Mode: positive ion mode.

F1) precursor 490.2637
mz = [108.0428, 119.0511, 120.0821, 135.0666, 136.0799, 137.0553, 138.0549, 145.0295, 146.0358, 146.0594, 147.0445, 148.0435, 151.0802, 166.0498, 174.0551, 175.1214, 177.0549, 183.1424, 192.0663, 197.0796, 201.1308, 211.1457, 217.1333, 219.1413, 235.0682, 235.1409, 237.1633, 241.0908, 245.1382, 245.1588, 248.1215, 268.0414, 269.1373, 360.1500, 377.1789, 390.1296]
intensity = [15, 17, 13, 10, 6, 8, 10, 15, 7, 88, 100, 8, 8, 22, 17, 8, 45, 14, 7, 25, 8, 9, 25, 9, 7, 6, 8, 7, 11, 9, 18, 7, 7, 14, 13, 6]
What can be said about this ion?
Ion formula C24H36N5O6+; adduct and structure open. A better scan would help confirm this. Retention time: 3.9 min.

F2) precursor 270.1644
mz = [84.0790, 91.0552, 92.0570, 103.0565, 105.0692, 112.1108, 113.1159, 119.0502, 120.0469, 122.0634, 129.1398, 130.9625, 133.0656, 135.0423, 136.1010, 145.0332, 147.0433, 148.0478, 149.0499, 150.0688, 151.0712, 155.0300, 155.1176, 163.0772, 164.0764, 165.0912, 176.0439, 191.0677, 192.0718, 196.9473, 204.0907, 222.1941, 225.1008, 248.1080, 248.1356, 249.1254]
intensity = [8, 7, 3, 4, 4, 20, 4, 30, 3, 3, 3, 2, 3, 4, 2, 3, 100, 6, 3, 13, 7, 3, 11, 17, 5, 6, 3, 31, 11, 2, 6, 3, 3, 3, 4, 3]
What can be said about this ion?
Small ions: 155.1176 C8H15N2O+, 112.1108 C7H14N+. Retention time: 3.9 min.

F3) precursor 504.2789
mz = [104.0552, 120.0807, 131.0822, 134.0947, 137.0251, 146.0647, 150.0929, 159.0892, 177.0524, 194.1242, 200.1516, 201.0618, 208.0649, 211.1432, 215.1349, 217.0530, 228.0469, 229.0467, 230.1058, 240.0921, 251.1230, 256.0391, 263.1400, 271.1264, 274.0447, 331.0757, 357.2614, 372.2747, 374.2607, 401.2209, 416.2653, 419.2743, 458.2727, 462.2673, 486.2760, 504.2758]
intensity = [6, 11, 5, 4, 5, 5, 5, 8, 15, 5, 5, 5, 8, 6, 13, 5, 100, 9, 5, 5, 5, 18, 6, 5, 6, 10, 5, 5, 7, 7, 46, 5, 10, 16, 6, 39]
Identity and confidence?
Precursor loses C2H2O to 462.2673, CH2O2 to 458.2727. Small ions: 120.0807 C8H10N+. Retention time: 3.9 min.

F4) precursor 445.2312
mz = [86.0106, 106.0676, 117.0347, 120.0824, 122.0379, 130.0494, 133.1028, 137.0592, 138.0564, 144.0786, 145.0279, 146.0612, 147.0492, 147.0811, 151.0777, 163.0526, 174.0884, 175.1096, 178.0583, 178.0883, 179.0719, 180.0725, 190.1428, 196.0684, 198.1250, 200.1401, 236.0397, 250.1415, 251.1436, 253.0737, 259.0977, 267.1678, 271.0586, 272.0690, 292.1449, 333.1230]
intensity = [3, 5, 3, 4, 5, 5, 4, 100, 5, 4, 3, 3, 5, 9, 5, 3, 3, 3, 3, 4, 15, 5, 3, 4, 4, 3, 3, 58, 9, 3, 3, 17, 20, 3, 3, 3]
ion = ["", "", "", "", "", "C5H8NO3+", "", "C8H9O2+", "", "", "", "", "", "", "", "", "", "", "", "", "C13H9N+•", "", "", "", "", "", "", "C14H20NO3+", "", "", "", "C14H23N2O3+", "C15H11O5+", "", "", ""]
What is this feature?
[M+H]+ of C24H32N2O6; best candidate, uncertain: JBIR-94, COc1cc(CCC(=O)NCCCCNC(=O)CCc2ccc(O)c(OC)c2)ccc1O. Retention time: 4.0 min.
Structure candidates for C24H32N2O6 [M+H]+, most likely first: JBIR-94, COc1cc(CCC(=O)NCCCCNC(=O)CCc2ccc(O)c(OC)c2)ccc1O 0.54; COc1ccc(CCC(=O)NCCCCNC(=O)CCc2ccc(OC)c(O)c2)cc1O (in silico) 0.03; not listed 0.43

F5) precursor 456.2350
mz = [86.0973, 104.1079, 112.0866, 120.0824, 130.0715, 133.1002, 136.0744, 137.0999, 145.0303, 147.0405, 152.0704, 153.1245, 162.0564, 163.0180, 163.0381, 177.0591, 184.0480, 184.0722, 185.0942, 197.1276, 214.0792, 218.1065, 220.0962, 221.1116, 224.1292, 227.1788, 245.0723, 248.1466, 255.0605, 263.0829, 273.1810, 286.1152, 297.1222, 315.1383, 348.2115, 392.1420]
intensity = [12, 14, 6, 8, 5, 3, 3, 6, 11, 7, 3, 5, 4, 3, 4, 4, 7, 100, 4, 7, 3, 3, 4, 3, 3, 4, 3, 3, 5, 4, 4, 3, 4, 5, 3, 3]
ion = ["", "", "", "", "", "", "", "", "", "", "", "", "", "", "C9H7O3+", "", "", "C5H15NO4P+", "", "", "", "", "", "", "", "C17H23+", "", "", "C8H16O7P+", "", "", "", "", "", "", ""]
Best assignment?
Best ion formula, uncertain: C19H39NO9P+. Retention time: 4.0 min.
Structure candidates for C19H38NO9P [M+H]+, most likely first: CCCCCC(=O)OC(COC(=O)CCCCO)COP(=O)([O-])OCC[N+](C)(C)C (in silico) 0.06; CCOC(=O)CCCCCCCC(=O)OC(CO)COP(=O)([O-])OCC[N+](C)(C)C (in silico) 0.04; not listed 0.90

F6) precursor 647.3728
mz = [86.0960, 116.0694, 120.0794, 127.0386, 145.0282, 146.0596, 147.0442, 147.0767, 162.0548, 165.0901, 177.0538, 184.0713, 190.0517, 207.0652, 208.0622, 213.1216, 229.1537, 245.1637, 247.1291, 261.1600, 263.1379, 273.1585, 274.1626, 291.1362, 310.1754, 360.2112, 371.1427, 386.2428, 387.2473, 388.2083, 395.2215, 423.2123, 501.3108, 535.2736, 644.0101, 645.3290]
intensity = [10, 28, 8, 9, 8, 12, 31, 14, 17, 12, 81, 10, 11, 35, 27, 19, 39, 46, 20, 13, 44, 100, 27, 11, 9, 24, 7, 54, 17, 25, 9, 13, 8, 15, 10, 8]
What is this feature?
Small ions: 127.0386 C6H7O3+, 120.0794 C8H10N+, 116.0694 C5H10NO2+, 86.0960 C5H12N+. Retention time: 4.0 min.

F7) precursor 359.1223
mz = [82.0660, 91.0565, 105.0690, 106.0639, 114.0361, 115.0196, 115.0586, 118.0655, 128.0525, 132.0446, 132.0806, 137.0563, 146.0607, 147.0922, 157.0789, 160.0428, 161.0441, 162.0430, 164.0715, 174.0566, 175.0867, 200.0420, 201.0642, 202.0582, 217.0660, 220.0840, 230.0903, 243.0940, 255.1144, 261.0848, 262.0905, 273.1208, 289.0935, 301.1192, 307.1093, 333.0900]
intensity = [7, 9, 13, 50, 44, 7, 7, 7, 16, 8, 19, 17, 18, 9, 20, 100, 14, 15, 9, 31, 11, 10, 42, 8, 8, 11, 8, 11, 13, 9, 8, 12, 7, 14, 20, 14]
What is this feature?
Precursor loses C3H2O3 to 273.1208. Small ions: 132.0806 C9H10N+, 106.0639 C7H8N+, 105.0690 C8H9+. Retention time: 4.0 min.

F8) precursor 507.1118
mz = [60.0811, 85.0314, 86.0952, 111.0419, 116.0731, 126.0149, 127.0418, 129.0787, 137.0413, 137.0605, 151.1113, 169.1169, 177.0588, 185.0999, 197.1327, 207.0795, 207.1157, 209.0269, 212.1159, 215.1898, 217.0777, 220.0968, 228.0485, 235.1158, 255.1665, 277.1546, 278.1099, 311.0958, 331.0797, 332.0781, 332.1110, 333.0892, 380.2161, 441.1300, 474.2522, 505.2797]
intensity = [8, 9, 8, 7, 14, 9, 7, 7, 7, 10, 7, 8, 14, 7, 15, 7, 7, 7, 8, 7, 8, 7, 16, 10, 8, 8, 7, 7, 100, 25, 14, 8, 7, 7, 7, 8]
ion = ["", "", "", "", "", "", "", "", "", "", "C10H15O+", "", "", "", "C15H17+", "C15H11O+", "C16H15+", "", "", "", "", "", "", "", "", "", "", "", "C17H15O7+", "", "", "", "", "", "", ""]
Best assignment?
C23H23O13+; most likely C23H22O13 as [M+H]+. No structure assigned. Retention time: 4.0 min.
Structure candidates for C23H22O13 [M+H]+, most likely first: 7-GlcA tricin, COc1cc(-c2cc(=O)c3c(O)cc(OC4OC(C(=O)O)C(O)C(O)C4O)cc3o2)cc(OC)c1O 0.24; COc1ccc(-c2cc(=O)c3c(O)c(OC)c(OC4OC(C(=O)O)C(O)C(O)C4O)cc3o2)cc1O 0.12; 5,2',6'-Trihydroxy-7,8-dimethoxyflavone 2'-glucuronide, COc1cc(O)c2c(=O)cc(-c3c(O)cccc3OC3OC(C(=O)O)C(O)C(O)C3O)oc2c1OC 0.06; COc1cc(-c2cc(=O)c3c(O)cc(OC4OC(C(=O)O)C(O)C(O)C4O)cc3o2)cc(O)c1OC 0.06; not listed 0.52

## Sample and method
Source: Mus musculus
Mass spectrometer: maXis
Preparation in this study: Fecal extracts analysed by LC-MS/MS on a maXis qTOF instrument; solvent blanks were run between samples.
Material: feces
Time: week 2, t=0
Treatment: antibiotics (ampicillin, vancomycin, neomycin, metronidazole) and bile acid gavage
Method: maXis qTOF, LC-MS/MS
Project: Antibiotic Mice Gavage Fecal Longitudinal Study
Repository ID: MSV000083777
